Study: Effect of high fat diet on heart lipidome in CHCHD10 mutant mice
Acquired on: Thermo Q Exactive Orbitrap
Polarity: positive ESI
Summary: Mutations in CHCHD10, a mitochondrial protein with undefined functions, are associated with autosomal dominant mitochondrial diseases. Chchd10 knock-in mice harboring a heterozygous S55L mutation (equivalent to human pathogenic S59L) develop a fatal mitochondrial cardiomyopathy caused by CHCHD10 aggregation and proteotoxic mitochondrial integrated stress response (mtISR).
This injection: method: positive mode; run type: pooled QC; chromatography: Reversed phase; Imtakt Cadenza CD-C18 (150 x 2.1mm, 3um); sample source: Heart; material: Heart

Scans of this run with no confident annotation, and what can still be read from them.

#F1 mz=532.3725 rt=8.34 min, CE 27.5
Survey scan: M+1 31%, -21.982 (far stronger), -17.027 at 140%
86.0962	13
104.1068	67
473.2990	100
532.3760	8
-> Probably LPC O-18:0, C26H56NO6P, as [M+Na]+. Confidence 0.84.
Peaks:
532.3760 C26H56NNaO6P+ (precursor)
473.2990 C23H47NaO6P+
104.1068 C5H14NO+
86.0962 C5H12N+

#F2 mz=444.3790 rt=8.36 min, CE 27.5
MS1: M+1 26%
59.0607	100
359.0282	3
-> Small ions: 59.0607 C2H7N2+. Candidate ion formulas, none certain: C24H50N3O4+, score 0.81. If right, neutral C24H49N3O4, [M+H]+.

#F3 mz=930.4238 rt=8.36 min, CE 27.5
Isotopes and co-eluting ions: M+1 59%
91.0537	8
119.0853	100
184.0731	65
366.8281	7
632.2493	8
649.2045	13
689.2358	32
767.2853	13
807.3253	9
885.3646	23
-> Losses from the precursor: C2H7N to 885.3646. Small ions: 119.0853 C9H11+, 91.0537 C7H7+.
